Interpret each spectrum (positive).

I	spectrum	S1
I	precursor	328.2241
70.068 = 18.1
116.069 = 7.1 = C5H10NO2+
169.141 = 8.1
183.152 = 26.0
213.127 = 31.5 = C15H17O+
214.127 = 8.7
215.137 = 40.2 = C10H19N2O3+
216.137 = 7.8 = C14H18NO+
229.157 = 100.0 = C11H21N2O3+
230.160 = 16.7
END
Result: Best ion formula, uncertain: C16H30N3O4+. Observed at 128 s.
Candidates for C16H29N3O4 [M+H]+, with the chance of each: CCC(C)C(NC(=O)C1CCCN1C(=O)C(N)C(C)C)C(=O)O (0.19); Diprotin B, CC(C)CC(NC(=O)C1CCCN1C(=O)C(N)C(C)C)C(=O)O (0.13); Ile-Pro-Val, CCC(C)C(N)C(=O)N1CCCC1C(=O)NC(C(=O)O)C(C)C (0.07); other (0.61)

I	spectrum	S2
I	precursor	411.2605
70.069 = 18.4
130.051 = 22.8 = C5H8NO3+
133.036 = 12.2
147.075 = 18.4 = C5H11N2O3+
171.148 = 17.1 = C9H19N2O+
213.125 = 100.0
214.127 = 25.3
219.989 = 10.7
233.091 = 19.6 = C7H13N4O5+
244.132 = 49.6 = C10H18N3O4+
END
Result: [M+H]+ of C20H34N4O5; a weak lead is CC(C)C(N)C(=O)NC(C(=O)N1CCCC1C(=O)N1CCCC1C(=O)O)C(C)C or something close to it. Observed at 110 s.
Candidates for C20H34N4O5 [M+H]+, with the chance of each: CC(C)C(N)C(=O)NC(C(=O)N1CCCC1C(=O)N1CCCC1C(=O)O)C(C)C (0.69); other (0.31)

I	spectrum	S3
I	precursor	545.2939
136.075 = 8.7 = C8H10NO+
195.079 = 11.8 = C14H11O+
213.083 = 13.1 = C4H13N4O6+
215.138 = 80.0 = C10H19N2O3+
216.144 = 9.3
225.101 = 8.6 = C14H13N2O+
230.114 = 100.0 = C9H16N3O4+
255.127 = 8.6 = C14H15N4O+
283.106 = 10.8
331.162 = 25.5 = C13H23N4O6+
END
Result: Ion C23H41N6O9+, likely [M+H]+ of C23H40N6O9; structure open. A better scan would help confirm this. Observed at 111 s.
Candidates for C23H40N6O9 [M+H]+, with the chance of each: CC(C)C(NC(=O)C1CCCN1C(=O)C(NC(=O)C(CCC(N)=O)NC(=O)C(N)C(C)O)C(C)O)C(=O)O (in silico) (0.19); other (0.81)

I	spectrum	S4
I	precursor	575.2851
120.084 = 27.7
198.128 = 16.3 = C14H16N+
217.132 = 73.3 = C13H17N2O+
226.120 = 40.9 = C10H16N3O3+
234.110 = 14.2
244.136 = 17.5 = C15H18NO2+
245.127 = 40.2
331.161 = 39.7
428.216 = 100.0
429.201 = 20.3
END
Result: [M+H]+ of C27H38N6O8; a weak lead is NC(=O)CCC(NC(=O)C1CCCN1C(=O)C1CCCN1C(=O)C(N)Cc1ccccc1)C(=O)NC(CO)C(=O)O or something close to it. A better scan would help confirm this. Observed at 112 s.
Candidates for C27H38N6O8 [M+H]+, with the chance of each: NC(=O)CCC(NC(=O)C1CCCN1C(=O)C1CCCN1C(=O)C(N)Cc1ccccc1)C(=O)NC(CO)C(=O)O (0.64); other (0.36)

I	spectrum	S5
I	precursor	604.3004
136.076 = 54.4 = C8H10NO+
169.133 = 58.8 = C9H17N2O+
197.129 = 54.4 = C10H17N2O2+
227.103 = 74.1 = C10H15N2O4+
233.131 = 54.9
244.128 = 66.0
261.125 = 100.0
326.169 = 56.0
360.191 = 52.8
441.229 = 40.7
END
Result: [M+H]+ of C29H41N5O9; probably beta-casochemotide-1, CC(C)C(NC(=O)C1CCCN1C(=O)C(N)Cc1ccc(O)cc1)C(=O)NC(CCC(=O)O)C(=O)N1CCCC1C(=O)O or a near isomer. Observed at 133 s.
Candidates for C29H41N5O9 [M+H]+, with the chance of each: beta-casochemotide-1, CC(C)C(NC(=O)C1CCCN1C(=O)C(N)Cc1ccc(O)cc1)C(=O)NC(CCC(=O)O)C(=O)N1CCCC1C(=O)O (0.71); other (0.29)

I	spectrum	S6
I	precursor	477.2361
113.072 = 12.0 = C5H9N2O+
151.061 = 34.9
157.098 = 39.1 = C7H13N2O2+
168.067 = 33.4
185.099 = 12.4 = C10H17OS+
214.052 = 28.4 = C9H12NO3S+
229.155 = 100.0 = C11H21N2O3+
237.121 = 15.5
249.094 = 19.1
413.230 = 12.7
END
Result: Ion C20H37N4O7S+, likely [M+H]+ of C20H36N4O7S; structure open. A better scan would help confirm this. Observed at 120 s.
Candidates for C20H36N4O7S [M+H]+, with the chance of each: CCC(C)C(NC(=O)C1CCCN1C(=O)C(CCS(C)=O)NC(=O)C(N)C(C)O)C(=O)O (in silico) (0.07); CC(C)CC(NC(=O)C1CCCN1C(=O)C(CCS(C)=O)NC(=O)C(N)C(C)O)C(=O)O (in silico) (0.03); other (0.90)

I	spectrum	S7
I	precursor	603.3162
147.077 = 10.6 = C5H11N2O3+
169.134 = 8.2 = C9H17N2O+
197.129 = 12.7 = C10H17N2O2+
227.106 = 5.8
233.133 = 7.8 = C18H17+
244.130 = 100.0 = C10H18N3O4+
245.133 = 7.5
360.191 = 5.5
407.193 = 7.9
603.314 = 9.5 = C29H43N6O8+ precursor
END
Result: [M+H]+ of C29H42N6O8; probably CC(C)C(N)C(=O)N1CCCC1C(=O)NC(Cc1ccc(O)cc1)C(=O)N1CCCC1C(=O)NC(CCC(N)=O)C(=O)O or a near isomer. Observed at 128 s.
Candidates for C29H42N6O8 [M+H]+, with the chance of each: CC(C)C(N)C(=O)N1CCCC1C(=O)NC(Cc1ccc(O)cc1)C(=O)N1CCCC1C(=O)NC(CCC(N)=O)C(=O)O (0.77); other (0.23)

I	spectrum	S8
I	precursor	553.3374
147.077 = 16.5 = C5H11N2O3+
169.135 = 2.7
183.150 = 11.2 = C10H19N2O+
211.145 = 19.1 = C11H19N2O2+
212.145 = 3.0
227.103 = 5.4
244.132 = 100.0
245.133 = 9.2
310.212 = 4.2 = C16H28N3O3+
343.198 = 3.1
END
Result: [M+H]+ of C26H44N6O7; a weak lead is CC(C)CC(N)C(=O)N1CCCC1C(=O)NC(C(=O)N1CCCC1C(=O)NC(CCC(N)=O)C(=O)O)C(C)C or something close to it. Observed at 132 s.
Candidates for C26H44N6O7 [M+H]+, with the chance of each: CC(C)CC(N)C(=O)N1CCCC1C(=O)NC(C(=O)N1CCCC1C(=O)NC(CCC(N)=O)C(=O)O)C(C)C (0.54); CCC(C)C(N)C(=O)N1CCCC1C(=O)NC(C(=O)N1CCCC1C(=O)NC(CCC(N)=O)C(=O)O)C(C)C (in silico) (0.07); other (0.39)

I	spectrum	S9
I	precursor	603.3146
136.078 = 6.4
147.078 = 9.8 = C5H11N2O3+
169.133 = 8.9 = C9H17N2O+
197.129 = 22.2 = C10H17N2O2+
227.102 = 8.7
244.130 = 100.0
245.132 = 16.8
261.124 = 6.2
360.195 = 7.1
504.244 = 10.0 = C24H34N5O7+
END
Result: [M+H]+ of C29H42N6O8; probably CC(C)C(N)C(=O)N1CCCC1C(=O)NC(Cc1ccc(O)cc1)C(=O)N1CCCC1C(=O)NC(CCC(N)=O)C(=O)O or a near isomer. Observed at 122 s.
Candidates for C29H42N6O8 [M+H]+, with the chance of each: CC(C)C(N)C(=O)N1CCCC1C(=O)NC(Cc1ccc(O)cc1)C(=O)N1CCCC1C(=O)NC(CCC(N)=O)C(=O)O (0.76); other (0.24)

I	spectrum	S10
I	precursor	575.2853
120.080 = 19.4 = C8H10N+
126.055 = 13.8 = C6H8NO2+
198.118 = 13.6
217.131 = 87.8
226.119 = 24.6 = C10H16N3O3+
234.109 = 17.0 = C8H16N3O5+
245.125 = 36.3 = C9H17N4O4+
331.160 = 26.6
428.214 = 100.0
429.212 = 16.2
END
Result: [M+H]+ of C27H38N6O8; a weak lead is NC(=O)CCC(NC(=O)C1CCCN1C(=O)C1CCCN1C(=O)C(N)Cc1ccccc1)C(=O)NC(CO)C(=O)O or something close to it. Class: Polypeptides. A better scan would help confirm this. Observed at 138 s.
Candidates for C27H38N6O8 [M+H]+, with the chance of each: NC(=O)CCC(NC(=O)C1CCCN1C(=O)C1CCCN1C(=O)C(N)Cc1ccccc1)C(=O)NC(CO)C(=O)O (0.62); other (0.38)

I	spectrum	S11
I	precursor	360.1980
70.067 = 9.7
86.096 = 4.1 = C5H12N+
104.053 = 6.5 = C4H10NS+
132.104 = 2.7
181.094 = 6.6
183.150 = 11.9 = C10H19N2O+
229.155 = 100.0 = C11H21N2O3+
230.158 = 22.7
247.113 = 2.6
312.186 = 4.9
END
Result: Best ion formula, uncertain: C16H30N3O4S+. A better scan would help confirm this. Observed at 138 s.
Candidates for C16H29N3O4S [M+H]+, with the chance of each: Met-Pro-Ile, CCC(C)C(NC(=O)C1CCCN1C(=O)C(N)CCSC)C(=O)O (0.21); Met-Pro-Leu, CSCCC(N)C(=O)N1CCCC1C(=O)NC(CC(C)C)C(=O)O (0.06); CSCCC(N)C(=O)N1CCC(C(=O)NC(C(=O)O)C(C)C)CC1 (0.03); other (0.70)

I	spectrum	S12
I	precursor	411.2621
70.067 = 7.6 = C4H8N+
72.083 = 2.7
116.072 = 12.1 = C5H10NO2+
171.149 = 11.7 = C9H19N2O+
199.144 = 3.0
213.124 = 100.0 = C10H17N2O3+
214.126 = 7.8
END
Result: [M+H]+ of C20H34N4O5; probably CC(C)C(N)C(=O)NC(C(=O)N1CCCC1C(=O)N1CCCC1C(=O)O)C(C)C or a near isomer. Observed at 117 s.
Candidates for C20H34N4O5 [M+H]+, with the chance of each: CC(C)C(N)C(=O)NC(C(=O)N1CCCC1C(=O)N1CCCC1C(=O)O)C(C)C (0.78); other (0.22)

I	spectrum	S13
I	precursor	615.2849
183.143 = 28.0
229.154 = 30.3 = C11H21N2O3+
230.120 = 22.2 = C11H20NO2S+
240.132 = 23.0
244.129 = 28.6 = C10H18N3O4+
247.110 = 100.0
258.113 = 32.6
351.172 = 22.7
368.152 = 24.8
369.172 = 28.0
END
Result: Ion C26H43N6O9S+, likely [M+H]+ of C26H42N6O9S; structure open. A better scan would help confirm this. Observed at 120 s.
Candidates for C26H42N6O9S [M+H]+, with the chance of each: CSCCC(NC(=O)C1CCCN1C(=O)C(CCC(=O)O)NC(=O)C(CCCCN)NC(=O)C1CCC(=O)N1)C(=O)O (in silico) (0.19); other (0.81)

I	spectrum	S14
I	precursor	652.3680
208.110 = 12.3
217.118 = 43.6
276.170 = 16.5 = C15H22N3O2+
314.171 = 100.0
315.173 = 18.3
322.176 = 27.7
339.202 = 35.7
419.239 = 7.4
427.259 = 7.5
634.363 = 11.5 = C30H48N7O8+
END
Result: Ion C30H50N7O9+, likely [M+H]+ of C30H49N7O9; structure open. Class: Polypeptides. Observed at 128 s.
Candidates for C30H49N7O9 [M+H]+, with the chance of each: CC(C)CC(NC(=O)C1CCCN1C(=O)C(N)CCC(N)=O)C(=O)N1CCCC1C(=O)N1CCCC1C(=O)NC(C(=O)O)C(C)O (in silico) (0.13); other (0.87)

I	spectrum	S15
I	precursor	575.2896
217.133 = 53.6 = C13H17N2O+
226.116 = 15.3
229.149 = 16.8
244.130 = 44.9
245.131 = 41.3
331.159 = 25.0
350.206 = 17.2
428.216 = 100.0
447.258 = 48.7
530.300 = 20.4
END
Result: [M+H]+ of C27H38N6O8; a weak lead is NC(=O)CCC(NC(=O)C1CCCN1C(=O)C1CCCN1C(=O)C(N)Cc1ccccc1)C(=O)NC(CO)C(=O)O or something close to it. Class: Polypeptides. A better scan would help confirm this. Observed at 133 s.
Candidates for C27H38N6O8 [M+H]+, with the chance of each: NC(=O)CCC(NC(=O)C1CCCN1C(=O)C1CCCN1C(=O)C(N)Cc1ccccc1)C(=O)NC(CO)C(=O)O (0.66); other (0.34)

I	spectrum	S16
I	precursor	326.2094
70.065 = 4.4 = C4H8N+
86.098 = 25.8 = C5H12N+
116.073 = 25.8
183.147 = 8.4 = C10H19N2O+
185.164 = 8.9 = C10H21N2O+
203.111 = 4.2
213.124 = 100.0 = C10H17N2O3+
214.121 = 6.7 = C14H16NO+
215.125 = 11.2
229.158 = 11.7
END
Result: Best ion formula, uncertain: C16H28N3O4+. Observed at 122 s.
Candidates for C16H27N3O4 [M+H]+, with the chance of each: Ile-Pro-Pro, CCC(C)C(N)C(=O)N1CCCC1C(=O)N1CCCC1C(=O)O (0.35); Leu-Pro-Pro, CC(C)CC(N)C(=O)N1CCCC1C(=O)N1CCCC1C(=O)O (0.22); other (0.43)

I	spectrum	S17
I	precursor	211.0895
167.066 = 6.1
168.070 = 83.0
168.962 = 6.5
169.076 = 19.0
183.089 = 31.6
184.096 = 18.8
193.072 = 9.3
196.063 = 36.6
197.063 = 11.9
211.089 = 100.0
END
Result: Likely Pyocyanin, C[n+]1c2ccccc2nc2c([O-])cccc21 (C13H10N2O, [M+H]+). Observed at 112 s.

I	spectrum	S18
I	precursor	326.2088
70.068 = 22.6
116.069 = 21.1 = C5H10NO2+
181.094 = 19.6
183.150 = 31.9 = C10H19N2O+
208.113 = 38.3 = C15H14N+
209.097 = 35.3
213.129 = 12.5 = C15H17O+
215.136 = 49.1
229.155 = 100.0 = C11H21N2O3+
276.167 = 16.2
END
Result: Ion C16H28N3O4+, likely [M+H]+ of C16H27N3O4; structure open. A better scan would help confirm this. Observed at 126 s.
Candidates for C16H27N3O4 [M+H]+, with the chance of each: Ile-Pro-Pro, CCC(C)C(N)C(=O)N1CCCC1C(=O)N1CCCC1C(=O)O (0.27); Leu-Pro-Pro, CC(C)CC(N)C(=O)N1CCCC1C(=O)N1CCCC1C(=O)O (0.25); other (0.48)

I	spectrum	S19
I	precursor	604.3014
136.076 = 64.5 = C8H10NO+
169.134 = 64.8 = C9H17N2O+
197.130 = 51.3 = C10H17N2O2+
227.104 = 63.5 = C10H15N2O4+
233.129 = 62.7 = C13H17N2O2+
261.123 = 95.0 = C14H17N2O3+
326.172 = 100.0
360.193 = 55.5
441.233 = 22.7
489.236 = 68.8 = C24H33N4O7+
END
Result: [M+H]+ of C29H41N5O9; a weak lead is beta-casochemotide-1, CC(C)C(NC(=O)C1CCCN1C(=O)C(N)Cc1ccc(O)cc1)C(=O)NC(CCC(=O)O)C(=O)N1CCCC1C(=O)O or something close to it. A better scan would help confirm this. Observed at 136 s.
Candidates for C29H41N5O9 [M+H]+, with the chance of each: beta-casochemotide-1, CC(C)C(NC(=O)C1CCCN1C(=O)C(N)Cc1ccc(O)cc1)C(=O)NC(CCC(=O)O)C(=O)N1CCCC1C(=O)O (0.68); other (0.32)

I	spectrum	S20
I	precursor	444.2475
130.052 = 14.9
147.080 = 28.0 = C10H11O+
185.093 = 14.4 = C8H13N2O3+
185.169 = 31.8
197.127 = 28.8 = C10H17N2O2+
213.088 = 17.2 = C9H13N2O4+
227.103 = 33.3 = C10H15N2O4+
230.113 = 95.9 = C9H16N3O4+
231.107 = 24.7 = C8H15N4O4+
244.133 = 100.0 = C15H18NO2+
END
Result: Ion C19H34N5O7+, likely [M+H]+ of C19H33N5O7; structure open. A better scan would help confirm this. Observed at 112 s.
Candidates for C19H33N5O7 [M+H]+, with the chance of each: CC(C)C(NC(=O)C(N)C(C)O)C(=O)N1CCCC1C(=O)NC(CCC(N)=O)C(=O)O (in silico) (0.07); CCC(C)C(NC(=O)C(N)CO)C(=O)N1CCCC1C(=O)NC(CCC(N)=O)C(=O)O (in silico) (0.05); other (0.88)

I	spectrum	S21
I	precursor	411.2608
70.069 = 11.2
86.096 = 16.9 = C5H12N+
110.068 = 13.5
116.071 = 24.2 = C5H10NO2+
171.148 = 21.3 = C9H19N2O+
179.114 = 9.9 = C5H15N4O3+
197.136 = 11.4
213.125 = 100.0
214.131 = 34.6
237.081 = 6.7
END
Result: Best ion formula, uncertain: C20H35N4O5+. Observed at 126 s.
Candidates for C20H34N4O5 [M+H]+, with the chance of each: CC(C)C(N)C(=O)NC(C(=O)N1CCCC1C(=O)N1CCCC1C(=O)O)C(C)C (0.43); other (0.57)

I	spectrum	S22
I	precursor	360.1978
70.067 = 22.1 = C4H8N+
104.055 = 6.1
201.108 = 9.5
215.081 = 6.8
217.131 = 14.9
229.155 = 100.0 = C11H21N2O3+
230.152 = 9.6
257.118 = 6.7 = C13H21O3S+
263.141 = 6.0
312.138 = 5.6 = C14H22N3O3S+
END
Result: Best ion formula, uncertain: C16H30N3O4S+. Observed at 135 s.
Candidates for C16H29N3O4S [M+H]+, with the chance of each: Met-Pro-Ile, CCC(C)C(NC(=O)C1CCCN1C(=O)C(N)CCSC)C(=O)O (0.38); Met-Pro-Leu, CSCCC(N)C(=O)N1CCCC1C(=O)NC(CC(C)C)C(=O)O (0.05); other (0.57)

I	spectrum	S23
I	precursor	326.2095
70.068 = 9.6
86.096 = 11.7 = C5H12N+
116.070 = 20.8 = C5H10NO2+
126.058 = 6.0
137.066 = 4.6
181.091 = 5.1
213.122 = 100.0 = C10H17N2O3+
214.120 = 17.2
229.157 = 8.5
237.099 = 4.9
END
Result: [M+H]+ of C16H27N3O4; a weak lead is Ile-Pro-Pro, CCC(C)C(N)C(=O)N1CCCC1C(=O)N1CCCC1C(=O)O or something close to it. Class: Polypeptides. Observed at 111 s.
Candidates for C16H27N3O4 [M+H]+, with the chance of each: Ile-Pro-Pro, CCC(C)C(N)C(=O)N1CCCC1C(=O)N1CCCC1C(=O)O (0.33); Leu-Pro-Pro, CC(C)CC(N)C(=O)N1CCCC1C(=O)N1CCCC1C(=O)O (0.30); other (0.37)

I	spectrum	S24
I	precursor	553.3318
197.124 = 23.4 = C5H17N4O4+
211.143 = 40.1 = C11H19N2O2+
212.101 = 54.3
213.098 = 20.0
229.155 = 93.6 = C11H21N2O3+
230.116 = 100.0
244.129 = 75.2 = C10H18N3O4+
245.120 = 16.7
325.190 = 15.8 = C15H25N4O4+
326.183 = 22.9 = C14H24N5O4+
END
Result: Ion C26H45N6O7+, likely [M+H]+ of C26H44N6O7; structure open. A better scan would help confirm this. Observed at 141 s.
Candidates for C26H44N6O7 [M+H]+, with the chance of each: CC(C)CC(N)C(=O)N1CCCC1C(=O)NC(C(=O)N1CCCC1C(=O)NC(CCC(N)=O)C(=O)O)C(C)C (0.27); CCC(C)C(N)C(=O)N1CCCC1C(=O)NC(C(=O)N1CCCC1C(=O)NC(CCC(N)=O)C(=O)O)C(C)C (in silico) (0.06); other (0.67)

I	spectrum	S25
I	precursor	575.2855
211.143 = 15.8 = C11H19N2O2+
217.130 = 46.6 = C8H17N4O3+
226.118 = 39.2 = C10H16N3O3+
234.110 = 14.3
244.130 = 14.1 = C10H18N3O4+
245.129 = 35.2 = C14H17N2O2+
331.162 = 44.3
332.162 = 27.2
428.213 = 100.0
429.222 = 13.1
END
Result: [M+H]+ of C27H38N6O8; a weak lead is NC(=O)CCC(NC(=O)C1CCCN1C(=O)C1CCCN1C(=O)C(N)Cc1ccccc1)C(=O)NC(CO)C(=O)O or something close to it. Class: Polypeptides. A better scan would help confirm this. Observed at 128 s.
Candidates for C27H38N6O8 [M+H]+, with the chance of each: NC(=O)CCC(NC(=O)C1CCCN1C(=O)C1CCCN1C(=O)C(N)Cc1ccccc1)C(=O)NC(CO)C(=O)O (0.65); other (0.35)

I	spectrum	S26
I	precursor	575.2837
115.087 = 18.9 = C5H11N2O+
120.081 = 40.7 = C8H10N+
198.124 = 34.3 = C9H16N3O2+
216.100 = 31.4
217.125 = 35.4
226.123 = 30.0 = C15H16NO+
244.133 = 28.1 = C15H18NO2+
245.125 = 28.4 = C9H17N4O4+
331.159 = 52.0
428.212 = 100.0
END
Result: [M+H]+ of C27H38N6O8; a weak lead is NC(=O)CCC(NC(=O)C1CCCN1C(=O)C1CCCN1C(=O)C(N)Cc1ccccc1)C(=O)NC(CO)C(=O)O or something close to it. A better scan would help confirm this. Observed at 116 s.
Candidates for C27H38N6O8 [M+H]+, with the chance of each: NC(=O)CCC(NC(=O)C1CCCN1C(=O)C1CCCN1C(=O)C(N)Cc1ccccc1)C(=O)NC(CO)C(=O)O (0.68); other (0.32)

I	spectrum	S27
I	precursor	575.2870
120.081 = 31.7 = C8H10N+
216.104 = 19.4 = C13H14NO2+
217.135 = 100.0 = C13H17N2O+
226.125 = 18.6
234.109 = 19.4 = C8H16N3O5+
245.129 = 74.7 = C14H17N2O2+
331.165 = 46.9
428.217 = 76.2
429.215 = 32.3 = C22H29N4O5+
447.250 = 20.2
END
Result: [M+H]+ of C27H38N6O8; a weak lead is NC(=O)CCC(NC(=O)C1CCCN1C(=O)C1CCCN1C(=O)C(N)Cc1ccccc1)C(=O)NC(CO)C(=O)O or something close to it. A better scan would help confirm this. Observed at 130 s.
Candidates for C27H38N6O8 [M+H]+, with the chance of each: NC(=O)CCC(NC(=O)C1CCCN1C(=O)C1CCCN1C(=O)C(N)Cc1ccccc1)C(=O)NC(CO)C(=O)O (0.59); other (0.41)

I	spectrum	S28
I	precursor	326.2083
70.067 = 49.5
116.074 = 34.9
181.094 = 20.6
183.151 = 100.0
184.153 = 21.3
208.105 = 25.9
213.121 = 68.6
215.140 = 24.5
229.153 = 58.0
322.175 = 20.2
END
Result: Ion C16H28N3O4+, likely [M+H]+ of C16H27N3O4; structure open. Observed at 124 s.

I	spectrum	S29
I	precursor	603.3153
147.076 = 8.3 = C5H11N2O3+
169.133 = 13.0 = C9H17N2O+
197.129 = 12.0 = C10H17N2O2+
198.128 = 3.7
233.127 = 5.1 = C13H17N2O2+
244.129 = 100.0 = C10H18N3O4+
245.123 = 6.4
261.121 = 4.6
407.193 = 6.4
603.312 = 4.9 = C29H43N6O8+ precursor
END
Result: [M+H]+ of C29H42N6O8; probably CC(C)C(N)C(=O)N1CCCC1C(=O)NC(Cc1ccc(O)cc1)C(=O)N1CCCC1C(=O)NC(CCC(N)=O)C(=O)O or a near isomer. Observed at 124 s.
Candidates for C29H42N6O8 [M+H]+, with the chance of each: CC(C)C(N)C(=O)N1CCCC1C(=O)NC(Cc1ccc(O)cc1)C(=O)N1CCCC1C(=O)NC(CCC(N)=O)C(=O)O (0.76); other (0.24)

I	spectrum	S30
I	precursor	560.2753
120.084 = 7.2
141.104 = 11.8 = C7H13N2O+
169.098 = 33.1 = C8H13N2O2+
170.104 = 3.5
217.136 = 10.4 = C13H17N2O+
245.115 = 100.0
246.119 = 10.8
298.155 = 4.3 = C17H20N3O2+
316.165 = 6.2
392.183 = 4.8
END
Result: [M+H]+ of C27H37N5O8; probably CC(N)C(=O)N1CCCC1C(=O)NC(Cc1ccccc1)C(=O)N1CCCC1C(=O)NC(CCC(=O)O)C(=O)O or a near isomer. Observed at 140 s.
Candidates for C27H37N5O8 [M+H]+, with the chance of each: CC(N)C(=O)N1CCCC1C(=O)NC(Cc1ccccc1)C(=O)N1CCCC1C(=O)NC(CCC(=O)O)C(=O)O (0.76); other (0.24)

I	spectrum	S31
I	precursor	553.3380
147.077 = 11.3 = C5H11N2O3+
183.151 = 10.8 = C10H19N2O+
211.145 = 20.4 = C11H19N2O2+
227.104 = 3.5
244.132 = 100.0
245.132 = 7.5 = C19H17+
310.212 = 3.8
343.198 = 2.5
440.249 = 2.4
END
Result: [M+H]+ of C26H44N6O7; a weak lead is CC(C)CC(N)C(=O)N1CCCC1C(=O)NC(C(=O)N1CCCC1C(=O)NC(CCC(N)=O)C(=O)O)C(C)C or something close to it. Observed at 134 s.
Candidates for C26H44N6O7 [M+H]+, with the chance of each: CC(C)CC(N)C(=O)N1CCCC1C(=O)NC(C(=O)N1CCCC1C(=O)NC(CCC(N)=O)C(=O)O)C(C)C (0.54); CCC(C)C(N)C(=O)N1CCCC1C(=O)NC(C(=O)N1CCCC1C(=O)NC(CCC(N)=O)C(=O)O)C(C)C (in silico) (0.07); other (0.39)

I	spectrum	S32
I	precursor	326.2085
70.068 = 9.1
86.100 = 6.3
116.073 = 24.0
146.028 = 12.9
167.013 = 6.3
172.042 = 8.8
183.149 = 14.9 = C10H19N2O+
213.124 = 100.0 = C10H17N2O3+
214.130 = 13.7
229.150 = 10.7
END
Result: Ion C16H28N3O4+, likely [M+H]+ of C16H27N3O4; structure open. Observed at 116 s.
Candidates for C16H27N3O4 [M+H]+, with the chance of each: Ile-Pro-Pro, CCC(C)C(N)C(=O)N1CCCC1C(=O)N1CCCC1C(=O)O (0.38); Leu-Pro-Pro, CC(C)CC(N)C(=O)N1CCCC1C(=O)N1CCCC1C(=O)O (0.30); other (0.32)

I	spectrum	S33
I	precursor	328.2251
70.067 = 17.7
86.097 = 9.3 = C5H12N+
116.073 = 4.6
169.132 = 8.8 = C9H17N2O+
207.027 = 3.7
208.114 = 4.4
215.141 = 100.0
216.145 = 12.8
229.153 = 20.2 = C11H21N2O3+
276.161 = 4.2
END
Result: [M+H]+ of C16H29N3O4; a weak lead is CCC(C)C(NC(=O)C1CCCN1C(=O)C(N)C(C)C)C(=O)O or something close to it. Observed at 132 s.
Candidates for C16H29N3O4 [M+H]+, with the chance of each: Ile-Pro-Val, CCC(C)C(N)C(=O)N1CCCC1C(=O)NC(C(=O)O)C(C)C (0.29); Leu-Pro-Val, CC(C)CC(N)C(=O)N1CCCC1C(=O)NC(C(=O)O)C(C)C (0.10); CCC(C)C(NC(=O)C1CCCN1C(=O)C(N)C(C)C)C(=O)O (0.03); other (0.58)

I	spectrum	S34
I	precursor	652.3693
208.111 = 11.8 = C15H14N+
211.145 = 7.7 = C11H19N2O2+
217.119 = 36.3
226.121 = 9.1
314.173 = 100.0
315.175 = 15.1
321.196 = 7.3
322.177 = 15.5
339.203 = 11.2
634.360 = 7.8 = C30H48N7O8+
END
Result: Ion C30H50N7O9+, likely [M+H]+ of C30H49N7O9; structure open. Observed at 126 s.
Candidates for C30H49N7O9 [M+H]+, with the chance of each: CC(C)CC(NC(=O)C1CCCN1C(=O)C(N)CCC(N)=O)C(=O)N1CCCC1C(=O)N1CCCC1C(=O)NC(C(=O)O)C(C)O (in silico) (0.13); other (0.87)

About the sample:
Organism: Pseudomonas aeruginosa
Mass spectrometer: microTOF LC
Genotype: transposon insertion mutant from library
Strain: PA14
Extract: ethyl acetate/methanol
Title: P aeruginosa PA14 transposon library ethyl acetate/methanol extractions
